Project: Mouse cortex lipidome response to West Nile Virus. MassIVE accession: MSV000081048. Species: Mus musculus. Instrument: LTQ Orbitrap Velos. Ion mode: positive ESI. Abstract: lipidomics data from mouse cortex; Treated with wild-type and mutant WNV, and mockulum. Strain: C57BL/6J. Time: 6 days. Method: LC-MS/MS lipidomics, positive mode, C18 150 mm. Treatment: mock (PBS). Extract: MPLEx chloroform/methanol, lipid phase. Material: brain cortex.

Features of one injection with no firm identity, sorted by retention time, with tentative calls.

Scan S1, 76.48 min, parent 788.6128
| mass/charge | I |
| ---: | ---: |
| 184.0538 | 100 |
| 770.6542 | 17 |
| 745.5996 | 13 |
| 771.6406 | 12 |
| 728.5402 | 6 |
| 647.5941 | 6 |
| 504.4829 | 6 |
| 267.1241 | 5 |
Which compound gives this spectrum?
Best ion formula, uncertain: C44H87NO8P+.

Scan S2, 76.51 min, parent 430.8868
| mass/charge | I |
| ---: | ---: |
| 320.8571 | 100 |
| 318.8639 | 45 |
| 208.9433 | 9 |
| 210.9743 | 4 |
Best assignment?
Likely inorganic or metal-containing ion.

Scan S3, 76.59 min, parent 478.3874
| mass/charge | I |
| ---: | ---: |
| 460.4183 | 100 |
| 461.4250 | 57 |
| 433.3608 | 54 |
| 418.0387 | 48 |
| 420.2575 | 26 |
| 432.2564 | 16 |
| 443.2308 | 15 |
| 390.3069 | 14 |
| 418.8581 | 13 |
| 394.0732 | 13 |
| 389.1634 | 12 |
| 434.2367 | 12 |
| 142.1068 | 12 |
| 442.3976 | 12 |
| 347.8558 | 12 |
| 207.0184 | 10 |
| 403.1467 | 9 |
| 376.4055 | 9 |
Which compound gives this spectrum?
Best ion formula, uncertain: C29H52NO4+.

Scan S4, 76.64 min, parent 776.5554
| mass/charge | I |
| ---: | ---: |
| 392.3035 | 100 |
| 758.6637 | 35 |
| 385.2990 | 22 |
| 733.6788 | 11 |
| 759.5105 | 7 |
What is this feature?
Best ion formula, uncertain: C45H79NO7P+. Class: Glycerophospholipids. A better scan would help confirm this.

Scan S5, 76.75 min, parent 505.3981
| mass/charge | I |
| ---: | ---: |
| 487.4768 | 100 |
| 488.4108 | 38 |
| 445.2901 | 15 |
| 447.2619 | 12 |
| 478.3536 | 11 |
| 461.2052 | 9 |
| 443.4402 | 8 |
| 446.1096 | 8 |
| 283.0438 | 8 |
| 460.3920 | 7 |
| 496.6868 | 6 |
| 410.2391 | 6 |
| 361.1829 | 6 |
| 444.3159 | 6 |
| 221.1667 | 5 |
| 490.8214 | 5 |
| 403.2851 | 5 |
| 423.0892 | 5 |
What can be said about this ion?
Best ion formula, uncertain: C30H53N2O4+. A better scan would help confirm this. Much of the strong signal is not assigned to this ion.

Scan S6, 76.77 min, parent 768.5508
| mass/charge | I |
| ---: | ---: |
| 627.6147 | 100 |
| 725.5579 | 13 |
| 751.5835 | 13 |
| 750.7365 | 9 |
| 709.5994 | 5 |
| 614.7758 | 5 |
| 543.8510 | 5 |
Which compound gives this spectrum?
Best ion formula, uncertain: C43H79NO8P+. Much of the strong signal is not assigned to this ion.

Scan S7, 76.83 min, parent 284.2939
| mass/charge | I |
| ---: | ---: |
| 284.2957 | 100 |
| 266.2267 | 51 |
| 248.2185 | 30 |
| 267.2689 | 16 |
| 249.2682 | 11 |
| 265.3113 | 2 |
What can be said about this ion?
Best ion formula, uncertain: C18H38NO+.

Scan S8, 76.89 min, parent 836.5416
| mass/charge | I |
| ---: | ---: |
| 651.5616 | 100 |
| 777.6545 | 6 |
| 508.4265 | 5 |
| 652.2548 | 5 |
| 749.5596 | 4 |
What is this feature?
Best ion formula, uncertain: C46H79NO10P+. Class: Glycerophospholipids. A better scan would help confirm this.

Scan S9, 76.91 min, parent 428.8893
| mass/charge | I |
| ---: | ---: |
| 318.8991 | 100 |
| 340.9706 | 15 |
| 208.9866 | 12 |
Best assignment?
Likely inorganic or metal-containing ion.

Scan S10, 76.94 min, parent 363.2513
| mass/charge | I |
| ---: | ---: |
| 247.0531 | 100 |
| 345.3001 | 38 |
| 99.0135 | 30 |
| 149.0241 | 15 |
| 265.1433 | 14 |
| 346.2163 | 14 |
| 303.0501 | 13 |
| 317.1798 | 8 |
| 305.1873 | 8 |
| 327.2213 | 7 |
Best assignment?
Best ion formula, uncertain: C22H35O4+. Much of the strong signal is not assigned to this ion.

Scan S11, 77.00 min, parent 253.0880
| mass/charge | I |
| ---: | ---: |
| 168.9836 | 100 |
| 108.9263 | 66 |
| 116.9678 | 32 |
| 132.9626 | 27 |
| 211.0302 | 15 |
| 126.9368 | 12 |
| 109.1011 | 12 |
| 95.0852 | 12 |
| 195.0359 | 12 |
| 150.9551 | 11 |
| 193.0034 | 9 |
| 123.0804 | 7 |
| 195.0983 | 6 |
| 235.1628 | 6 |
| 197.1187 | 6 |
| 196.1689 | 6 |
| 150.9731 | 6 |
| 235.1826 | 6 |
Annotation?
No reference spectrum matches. No formula scored well. Low-mass fragments fit 123.0804 C8H11O+, 109.1011 C8H13+, 95.0852 C7H11+.

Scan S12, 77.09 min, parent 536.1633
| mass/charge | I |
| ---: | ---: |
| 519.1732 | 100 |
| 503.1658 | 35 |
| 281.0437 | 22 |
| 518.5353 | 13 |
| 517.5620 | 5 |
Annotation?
Likely siloxane background ion. A better scan would help confirm this.

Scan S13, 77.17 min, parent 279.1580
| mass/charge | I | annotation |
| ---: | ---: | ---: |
| 149.0229 | 100 | C8H5O3+ |
| 109.1009 | 31 | C8H13+ |
| 95.0853 | 26 | C7H11+ |
| 261.2187 | 25 |  |
| 149.1320 | 24 | C11H17+ |
| 123.1161 | 17 | C9H15+ |
| 261.1644 | 17 |  |
| 123.0797 | 15 | C8H11O+ |
| 137.1331 | 15 | C10H17+ |
| 243.2100 | 14 |  |
| 163.1102 | 13 |  |
| 261.1357 | 12 |  |
| 226.0384 | 11 |  |
| 182.0882 | 10 |  |
| 155.1395 | 10 |  |
| 223.1710 | 10 |  |
| 191.1034 | 9 |  |
Best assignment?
Ion C16H23O4+, likely [M+H]+ of C16H22O4; structure open. Class: Benzene and substituted derivatives. A better scan would help confirm this.
Ranked candidates for C16H22O4 [M+H]+: Dibutyl phthalate, CCCCOC(=O)c1ccccc1C(=O)OCCCC: 0.18; Diisobutyl phthalate, CC(C)COC(=O)c1ccccc1C(=O)OCC(C)C: 0.10; MEHP, CCCCC(CC)COC(=O)c1ccccc1C(=O)O: 0.05; Octyl hydrogen phthalate, CCCCCCCCOC(=O)c1ccccc1C(=O)O: 0.04; none of these: 0.63

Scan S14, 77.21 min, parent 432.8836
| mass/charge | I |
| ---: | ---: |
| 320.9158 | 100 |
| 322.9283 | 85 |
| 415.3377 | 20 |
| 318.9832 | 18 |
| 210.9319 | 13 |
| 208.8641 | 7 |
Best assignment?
Likely inorganic or metal-containing ion. A better scan would help confirm this.

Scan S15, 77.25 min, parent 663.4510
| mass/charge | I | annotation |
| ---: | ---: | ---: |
| 495.2643 | 100 | C30H40O4P+ |
| 551.3274 | 67 | C34H48O4P+ |
| 607.3893 | 17 | C38H56O4P+ (C4H8 lost) |
| 439.2022 | 13 | C26H32O4P+ |
What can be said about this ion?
[M+H]+ of C42H63O4P, probably Tris(2,4-di-tert-butylphenyl)phosphate, CC(C)(C)c1ccc(OP(=O)(Oc2ccc(C(C)(C)C)cc2C(C)(C)C)Oc2ccc(C(C)(C)C)cc2C(C)(C)C)c(C(C)(C)C)c1. Class: Organic phosphoric acids and derivatives.
Ranked candidates for C42H63O4P [M+H]+: Tris(2,4-di-tert-butylphenyl)phosphate, CC(C)(C)c1ccc(OP(=O)(Oc2ccc(C(C)(C)C)cc2C(C)(C)C)Oc2ccc(C(C)(C)C)cc2C(C)(C)C)c(C(C)(C)C)c1: 0.80; tris(3,5-ditert-butylphenyl) phosphate, CC(C)(C)c1cc(OP(=O)(Oc2cc(C(C)(C)C)cc(C(C)(C)C)c2)Oc2cc(C(C)(C)C)cc(C(C)(C)C)c2)cc(C(C)(C)C)c1: 0.04; none of these: 0.16
